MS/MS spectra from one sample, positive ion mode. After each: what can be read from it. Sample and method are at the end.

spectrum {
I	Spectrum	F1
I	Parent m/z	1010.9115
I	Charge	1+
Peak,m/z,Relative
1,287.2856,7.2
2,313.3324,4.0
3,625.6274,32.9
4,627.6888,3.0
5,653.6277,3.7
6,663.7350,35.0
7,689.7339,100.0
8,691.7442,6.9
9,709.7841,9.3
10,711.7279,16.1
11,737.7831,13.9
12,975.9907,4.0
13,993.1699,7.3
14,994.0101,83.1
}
Tentative composition C65H120NO6+. Retention 73.2 min.

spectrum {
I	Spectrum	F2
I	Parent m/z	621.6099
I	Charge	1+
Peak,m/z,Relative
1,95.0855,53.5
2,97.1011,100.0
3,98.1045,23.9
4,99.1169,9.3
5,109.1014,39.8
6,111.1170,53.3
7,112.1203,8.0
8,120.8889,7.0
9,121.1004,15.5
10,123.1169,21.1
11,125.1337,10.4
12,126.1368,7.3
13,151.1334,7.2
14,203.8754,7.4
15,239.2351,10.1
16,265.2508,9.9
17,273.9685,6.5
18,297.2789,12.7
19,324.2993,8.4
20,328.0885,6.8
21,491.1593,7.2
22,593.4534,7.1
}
By mass alone: 123.1169 C9H15+, 111.1170 C8H15+, 109.1014 C8H13+, 99.1169 C7H15+, 97.1011 C7H13+, 95.0855 C7H11+. Ranked ion formulas (unconfirmed): C43H77N2+ 0.11. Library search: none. Retention 73.6 min.

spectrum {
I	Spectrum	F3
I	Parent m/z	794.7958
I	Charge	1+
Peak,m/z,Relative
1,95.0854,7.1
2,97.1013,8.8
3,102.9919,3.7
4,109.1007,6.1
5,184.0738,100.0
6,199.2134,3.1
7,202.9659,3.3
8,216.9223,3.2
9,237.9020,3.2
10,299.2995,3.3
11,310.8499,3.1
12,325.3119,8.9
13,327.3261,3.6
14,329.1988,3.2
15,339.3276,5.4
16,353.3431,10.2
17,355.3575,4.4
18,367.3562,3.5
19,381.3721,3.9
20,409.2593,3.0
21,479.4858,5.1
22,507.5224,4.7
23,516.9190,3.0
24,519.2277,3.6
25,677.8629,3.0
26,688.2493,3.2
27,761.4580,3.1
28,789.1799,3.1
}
By mass alone: 109.1007 C8H13+, 97.1013 C7H13+, 95.0854 C7H11+. No formula scored well. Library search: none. Retention 73.5 min.

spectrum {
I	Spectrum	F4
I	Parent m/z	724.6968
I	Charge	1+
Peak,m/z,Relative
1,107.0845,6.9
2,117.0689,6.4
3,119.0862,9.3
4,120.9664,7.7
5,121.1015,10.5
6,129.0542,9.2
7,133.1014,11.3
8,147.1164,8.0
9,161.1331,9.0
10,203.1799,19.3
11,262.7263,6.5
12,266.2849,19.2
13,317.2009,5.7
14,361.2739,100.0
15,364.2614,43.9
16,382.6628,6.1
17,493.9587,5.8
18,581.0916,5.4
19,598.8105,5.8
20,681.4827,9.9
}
Tentative composition C49H90NO2+. A better scan would help confirm this. Retention 74.8 min.

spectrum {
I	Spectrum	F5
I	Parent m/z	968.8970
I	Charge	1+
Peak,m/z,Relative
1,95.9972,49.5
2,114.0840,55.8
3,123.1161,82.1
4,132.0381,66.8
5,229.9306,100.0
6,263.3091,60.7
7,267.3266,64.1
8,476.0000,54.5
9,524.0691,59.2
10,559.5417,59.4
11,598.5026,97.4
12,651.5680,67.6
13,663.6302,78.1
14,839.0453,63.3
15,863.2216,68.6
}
Tentative composition C63H118NO5+. A better scan would help confirm this. Retention 73.3 min.

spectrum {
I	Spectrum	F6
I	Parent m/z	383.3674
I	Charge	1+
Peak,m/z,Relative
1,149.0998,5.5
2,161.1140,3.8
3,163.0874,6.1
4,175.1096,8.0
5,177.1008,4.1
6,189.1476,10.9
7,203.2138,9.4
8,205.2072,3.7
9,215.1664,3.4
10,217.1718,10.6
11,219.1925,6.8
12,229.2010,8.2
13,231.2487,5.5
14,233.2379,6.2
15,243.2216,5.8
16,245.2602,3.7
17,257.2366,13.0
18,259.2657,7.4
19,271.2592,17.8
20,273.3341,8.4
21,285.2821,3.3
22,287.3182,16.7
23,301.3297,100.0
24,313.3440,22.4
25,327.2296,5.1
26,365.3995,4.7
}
The ion is C28H47+. A better scan would help confirm this. Much of the strong signal is not assigned to this ion. Retention 73.7 min.

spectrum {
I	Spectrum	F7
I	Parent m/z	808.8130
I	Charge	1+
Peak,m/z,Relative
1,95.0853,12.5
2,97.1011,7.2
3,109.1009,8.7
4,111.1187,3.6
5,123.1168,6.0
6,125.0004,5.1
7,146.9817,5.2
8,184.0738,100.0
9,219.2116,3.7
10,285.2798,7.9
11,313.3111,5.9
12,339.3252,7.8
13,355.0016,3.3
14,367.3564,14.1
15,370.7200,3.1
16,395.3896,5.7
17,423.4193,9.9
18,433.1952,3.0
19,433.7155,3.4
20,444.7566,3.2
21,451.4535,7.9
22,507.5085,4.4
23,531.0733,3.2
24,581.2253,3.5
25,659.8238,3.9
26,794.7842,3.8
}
By mass alone: 123.1168 C9H15+, 109.1009 C8H13+, 97.1011 C7H13+, 95.0853 C7H11+. No formula scored well. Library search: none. Retention 73.7 min.

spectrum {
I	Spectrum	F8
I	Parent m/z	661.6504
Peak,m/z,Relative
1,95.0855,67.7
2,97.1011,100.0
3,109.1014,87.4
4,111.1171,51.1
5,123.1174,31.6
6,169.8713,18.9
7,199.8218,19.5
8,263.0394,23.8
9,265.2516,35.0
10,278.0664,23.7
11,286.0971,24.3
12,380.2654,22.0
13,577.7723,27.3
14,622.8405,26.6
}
Tentative composition C44H85O3+. Confidence 0.51. Retention 74.5 min.
Annotated peaks: 95.0855: C7H11+; 97.1011: C7H13+; 109.1014: C8H13+; 111.1171: C8H15+; 123.1174: C9H15+
Structure candidates for C44H84O3 [M+H]+, most likely first: 26-hydroxyhexacosyl (9Z,12Z)-octadeca-9,12-dienoate, CCCCCC=CCC=CCCCCCCCC(=O)OCCCCCCCCCCCCCCCCCCCCCCCCCCO 0.10; docos-13-enoyl docosanoate, CCCCCCCCC=CCCCCCCCCCCCC(=O)OC(=O)CCCCCCCCCCCCCCCCCCCCC 0.03; not listed 0.87

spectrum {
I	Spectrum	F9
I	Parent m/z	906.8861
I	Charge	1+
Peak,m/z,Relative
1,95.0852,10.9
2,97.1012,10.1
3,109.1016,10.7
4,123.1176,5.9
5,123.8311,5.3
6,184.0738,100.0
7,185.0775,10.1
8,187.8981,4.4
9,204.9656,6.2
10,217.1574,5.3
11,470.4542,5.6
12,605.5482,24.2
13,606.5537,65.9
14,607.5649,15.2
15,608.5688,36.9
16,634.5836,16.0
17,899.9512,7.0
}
By mass alone: 123.1176 C9H15+, 109.1016 C8H13+, 97.1012 C7H13+, 95.0852 C7H11+. No formula scored well. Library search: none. Retention 73.9 min.

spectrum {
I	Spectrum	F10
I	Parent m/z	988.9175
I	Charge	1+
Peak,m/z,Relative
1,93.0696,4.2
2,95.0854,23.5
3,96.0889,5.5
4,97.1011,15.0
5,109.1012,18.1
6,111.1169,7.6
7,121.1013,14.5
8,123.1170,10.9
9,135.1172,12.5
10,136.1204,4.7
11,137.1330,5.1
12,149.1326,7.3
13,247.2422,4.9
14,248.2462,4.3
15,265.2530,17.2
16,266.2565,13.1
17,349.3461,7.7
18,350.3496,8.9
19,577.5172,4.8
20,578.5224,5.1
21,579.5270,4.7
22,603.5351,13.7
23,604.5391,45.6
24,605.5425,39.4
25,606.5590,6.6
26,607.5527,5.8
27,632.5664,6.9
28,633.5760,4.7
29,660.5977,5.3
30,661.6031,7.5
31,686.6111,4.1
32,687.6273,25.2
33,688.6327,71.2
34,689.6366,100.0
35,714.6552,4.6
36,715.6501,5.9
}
Tentative composition C63H120NO6+. What was isolated is the M+2 isotope of that ion. Retention 73.1 min.

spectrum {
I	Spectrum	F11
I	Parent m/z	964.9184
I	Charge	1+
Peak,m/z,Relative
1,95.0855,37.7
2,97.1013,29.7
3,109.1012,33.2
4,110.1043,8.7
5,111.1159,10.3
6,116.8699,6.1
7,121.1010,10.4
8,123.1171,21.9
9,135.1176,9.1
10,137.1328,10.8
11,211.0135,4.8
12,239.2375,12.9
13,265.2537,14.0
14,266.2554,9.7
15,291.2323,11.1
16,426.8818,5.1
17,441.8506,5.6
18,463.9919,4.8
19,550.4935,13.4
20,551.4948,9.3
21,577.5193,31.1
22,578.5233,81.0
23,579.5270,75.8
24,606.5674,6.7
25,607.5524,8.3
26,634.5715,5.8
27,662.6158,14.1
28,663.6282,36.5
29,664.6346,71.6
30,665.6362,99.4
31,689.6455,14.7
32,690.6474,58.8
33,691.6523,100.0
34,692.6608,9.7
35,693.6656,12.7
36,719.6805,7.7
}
By mass alone: 137.1328 C10H17+, 135.1176 C10H15+, 123.1171 C9H15+, 121.1010 C9H13+, 109.1012 C8H13+, 97.1013 C7H13+, 95.0855 C7H11+. No formula scored well. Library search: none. Retention 73.8 min.

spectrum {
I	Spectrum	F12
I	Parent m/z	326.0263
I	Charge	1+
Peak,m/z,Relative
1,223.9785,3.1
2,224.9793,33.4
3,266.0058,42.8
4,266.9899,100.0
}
Precursor loses C2H4O2 to 266.0058. Ranked ion formulas (unconfirmed): C14H7F3NO5+ 0.14. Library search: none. Retention 74.8 min.

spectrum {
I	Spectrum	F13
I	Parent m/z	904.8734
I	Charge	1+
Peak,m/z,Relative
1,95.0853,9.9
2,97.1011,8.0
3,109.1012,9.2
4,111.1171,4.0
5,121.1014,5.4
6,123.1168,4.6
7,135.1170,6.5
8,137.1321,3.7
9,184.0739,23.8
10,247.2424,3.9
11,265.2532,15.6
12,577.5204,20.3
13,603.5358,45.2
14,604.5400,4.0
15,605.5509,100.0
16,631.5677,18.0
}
Tentative composition C58H114NO5+. A better scan would help confirm this. Confidence 0.70. Retention 73.4 min.
Annotated peaks: 95.0853: C7H11+; 97.1011: C7H13+; 109.1012: C8H13+; 111.1171: C8H15+; 121.1014: C9H13+; 123.1168: C9H15+; 135.1170: C10H15+; 184.0739: C9H12O4+•; 265.2532: C18H33O+; 577.5204: C37H69O4+; 605.5509: C39H73O4+

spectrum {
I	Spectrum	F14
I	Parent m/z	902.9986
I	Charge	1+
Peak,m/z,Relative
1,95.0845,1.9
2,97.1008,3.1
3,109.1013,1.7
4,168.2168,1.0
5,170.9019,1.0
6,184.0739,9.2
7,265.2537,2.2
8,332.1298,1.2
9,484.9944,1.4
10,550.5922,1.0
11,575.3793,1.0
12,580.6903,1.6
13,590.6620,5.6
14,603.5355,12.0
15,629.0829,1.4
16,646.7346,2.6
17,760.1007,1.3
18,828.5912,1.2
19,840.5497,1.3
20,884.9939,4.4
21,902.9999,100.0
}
By mass alone: 109.1013 C8H13+, 97.1008 C7H13+. No formula scored well. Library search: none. Retention 74.7 min.

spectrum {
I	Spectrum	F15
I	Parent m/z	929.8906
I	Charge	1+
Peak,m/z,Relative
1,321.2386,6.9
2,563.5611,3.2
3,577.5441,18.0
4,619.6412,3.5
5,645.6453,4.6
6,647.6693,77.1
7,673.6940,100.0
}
Tentative composition C61H117O5+. A better scan would help confirm this. Much of the strong signal is not assigned to this ion. Retention 74.1 min.

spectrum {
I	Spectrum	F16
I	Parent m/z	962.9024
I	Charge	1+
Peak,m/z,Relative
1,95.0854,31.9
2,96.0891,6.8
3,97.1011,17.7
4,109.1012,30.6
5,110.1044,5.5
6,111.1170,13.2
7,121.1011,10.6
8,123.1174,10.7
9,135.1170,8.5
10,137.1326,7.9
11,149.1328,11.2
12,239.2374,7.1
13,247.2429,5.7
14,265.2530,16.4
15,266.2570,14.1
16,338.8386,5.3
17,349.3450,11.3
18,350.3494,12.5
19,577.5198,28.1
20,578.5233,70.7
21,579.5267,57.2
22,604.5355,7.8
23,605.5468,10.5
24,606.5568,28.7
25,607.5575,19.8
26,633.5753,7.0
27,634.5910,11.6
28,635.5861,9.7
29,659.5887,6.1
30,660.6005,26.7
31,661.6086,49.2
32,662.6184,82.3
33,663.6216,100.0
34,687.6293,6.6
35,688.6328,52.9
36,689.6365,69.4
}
Tentative composition C61H118NO6+. What was isolated is the M+2 isotope of that ion. Retention 73.1 min.

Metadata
Organism or sample type: Homo sapiens
Acquired on: LTQ Orbitrap Velos
Study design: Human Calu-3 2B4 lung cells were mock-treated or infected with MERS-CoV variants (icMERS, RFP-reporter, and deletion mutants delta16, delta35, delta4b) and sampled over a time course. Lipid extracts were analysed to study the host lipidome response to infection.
Sample: treatment: icMERS-CoV infection; method: lipidomics, positive mode; time: 3 hours; material: Calu-3 2B4 cells
Project: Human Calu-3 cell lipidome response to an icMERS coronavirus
